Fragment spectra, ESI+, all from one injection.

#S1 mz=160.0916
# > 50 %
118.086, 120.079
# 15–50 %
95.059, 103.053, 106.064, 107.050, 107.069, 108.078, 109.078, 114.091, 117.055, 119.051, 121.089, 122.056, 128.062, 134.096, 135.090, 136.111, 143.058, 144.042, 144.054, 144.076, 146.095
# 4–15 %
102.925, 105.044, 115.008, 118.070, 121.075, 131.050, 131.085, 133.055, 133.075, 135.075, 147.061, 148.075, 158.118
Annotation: By mass alone: 107.069 C4H11O3+. RT = 115 s

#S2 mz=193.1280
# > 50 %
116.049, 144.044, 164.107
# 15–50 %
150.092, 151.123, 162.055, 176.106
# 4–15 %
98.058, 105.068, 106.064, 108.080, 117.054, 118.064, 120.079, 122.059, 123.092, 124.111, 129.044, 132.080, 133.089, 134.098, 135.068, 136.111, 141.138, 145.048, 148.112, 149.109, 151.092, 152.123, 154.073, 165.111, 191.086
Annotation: No confident match or formula. RT = 127 s

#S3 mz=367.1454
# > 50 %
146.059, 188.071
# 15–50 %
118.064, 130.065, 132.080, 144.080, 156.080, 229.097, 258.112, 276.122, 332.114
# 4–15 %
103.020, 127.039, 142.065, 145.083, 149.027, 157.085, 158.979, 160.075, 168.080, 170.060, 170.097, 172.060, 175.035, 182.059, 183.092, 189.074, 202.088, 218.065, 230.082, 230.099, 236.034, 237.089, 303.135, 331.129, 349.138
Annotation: [M+H]+ of C17H22N2O7; best candidate, uncertain: 1-beta-D-Glucopyranosyl-L-tryptophan, NC(Cc1cn(C2OC(CO)C(O)C(O)C2O)c2ccccc12)C(=O)O. Class: Nucleoside and nucleotide analogues. Estimated probability 0.70. RT = 109 s.
Candidates for C17H22N2O7 [M+H]+, with the chance of each: 1-beta-D-Glucopyranosyl-L-tryptophan, NC(Cc1cn(C2OC(CO)C(O)C(O)C2O)c2ccccc12)C(=O)O 70%; Tryptophan 2-C-mannoside, NC(Cc1c(C2OC(CO)C(O)C(O)C2O)[nH]c2ccccc12)C(=O)O 9%; not listed 21%
Fragment ions: m/z 118.064 C8H8N+; m/z 127.039 C6H7O3+; m/z 130.065 C9H8N+; m/z 132.080 C9H10N+; m/z 142.065 C10H8N+; m/z 144.080 C10H10N+; m/z 146.059 C9H8NO+; m/z 156.080 C11H10N+; m/z 160.075 C10H10NO+; m/z 168.080 C12H10N+; m/z 170.060 C11H8NO+; m/z 170.097 C12H12N+; m/z 172.060 C7H10NO4+; m/z 175.035 C5H7N2O5+; m/z 182.059 C12H8NO+; m/z 183.092 C12H11N2+; m/z 188.071 C11H10NO2+; m/z 218.065 C8H12NO6+; m/z 229.097 C13H13N2O2+; m/z 237.089 C16H13O2+; m/z 258.112 C15H16NO3+; m/z 276.122 C15H18NO4+ loss of C2H5NO3; m/z 303.135 C16H19N2O4+ loss of CH2O2 + H2O; m/z 331.129 C17H19N2O5+ loss of 2 H2O; m/z 332.114 C17H18NO6+ loss of H2O + NH3; m/z 349.138 C17H21N2O6+ loss of H2O

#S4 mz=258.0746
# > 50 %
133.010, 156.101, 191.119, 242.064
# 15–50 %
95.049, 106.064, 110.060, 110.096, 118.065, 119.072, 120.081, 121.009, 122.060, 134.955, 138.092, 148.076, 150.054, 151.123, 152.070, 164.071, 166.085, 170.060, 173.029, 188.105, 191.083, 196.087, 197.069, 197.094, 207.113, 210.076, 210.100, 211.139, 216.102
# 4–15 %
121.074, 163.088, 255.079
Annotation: Ion formula probably C12H13NNaO4+. This ion alone may not settle the call. Much of the strong signal is not assigned to this ion. RT = 126 s

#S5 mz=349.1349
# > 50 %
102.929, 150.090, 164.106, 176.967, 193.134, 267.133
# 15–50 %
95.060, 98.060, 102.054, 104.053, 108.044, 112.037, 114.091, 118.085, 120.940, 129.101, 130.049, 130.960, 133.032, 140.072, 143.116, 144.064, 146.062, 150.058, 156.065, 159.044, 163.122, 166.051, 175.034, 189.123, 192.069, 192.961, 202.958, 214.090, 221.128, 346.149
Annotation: By mass alone: 118.085 C5H12NO2+, 102.054 C4H8NO2+. RT = 110 s

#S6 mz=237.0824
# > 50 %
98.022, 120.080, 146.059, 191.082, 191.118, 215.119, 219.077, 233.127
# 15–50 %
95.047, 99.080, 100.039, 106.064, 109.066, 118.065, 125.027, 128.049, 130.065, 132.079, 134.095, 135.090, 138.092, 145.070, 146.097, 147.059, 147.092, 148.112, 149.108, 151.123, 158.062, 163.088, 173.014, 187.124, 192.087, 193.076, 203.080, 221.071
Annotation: By mass alone: 109.066 C7H9O+. RT = 124 s

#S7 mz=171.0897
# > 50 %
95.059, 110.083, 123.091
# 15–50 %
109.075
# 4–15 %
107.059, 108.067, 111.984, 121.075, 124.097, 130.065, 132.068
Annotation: Ranked ion formulas (unconfirmed): C11H11N2+ (77% of fragment height). The first would be C11H10N2 as [M+H]+. Assuming C11H11N2+: fragments: 130.065 C9H8N+, 121.075 C7H9N2+, 107.059 C6H7N2+, 95.059 C5H7N2+. RT = 119 s

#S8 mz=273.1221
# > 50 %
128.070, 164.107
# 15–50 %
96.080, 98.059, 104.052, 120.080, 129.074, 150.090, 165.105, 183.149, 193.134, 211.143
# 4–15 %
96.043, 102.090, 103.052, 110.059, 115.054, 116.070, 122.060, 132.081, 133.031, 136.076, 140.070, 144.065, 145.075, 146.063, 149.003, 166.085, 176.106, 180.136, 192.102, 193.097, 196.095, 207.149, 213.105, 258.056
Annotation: Ranked ion formulas (unconfirmed): C15H17N2O3+ (74% of fragment height). The first would be C15H16N2O3 as [M+H]+. Assuming C15H17N2O3+: main product ions: 196.095 C10H14NO3+, 193.097 C10H13N2O2+, 192.102 C11H14NO2+, 176.106 C11H14NO+, 166.085 C9H12NO2+, 164.107 C10H14NO+, 150.090 C9H12NO+, 145.075 C9H9N2+, 144.065 C6H10NO3+, 140.070 C7H10NO2+, 136.076 C8H10NO+, 132.081 C9H10N+, 128.070 C6H10NO2+, 122.060 C7H8NO+, 120.080 C8H10N+, 116.070 C5H10NO2+, 115.054 C9H7+, 110.059 C6H8NO+, 103.052 C8H7+, 102.090 C5H12NO+, 98.059 C5H8NO+, 96.080 C6H10N+, 96.043 C5H6NO+. RT = 111 s

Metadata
Source: Photorhabdus or Xenorhabdus
Acquired on: impact
Study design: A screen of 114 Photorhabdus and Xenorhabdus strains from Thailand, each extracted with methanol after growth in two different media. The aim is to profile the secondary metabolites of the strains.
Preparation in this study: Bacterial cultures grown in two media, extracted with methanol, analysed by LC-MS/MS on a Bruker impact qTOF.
Sample metadata: extract: methanol; method: Bruker impact qTOF LC-MS/MS; material: bacterial culture extract
Title: PhotoXeno Thai screen
Repository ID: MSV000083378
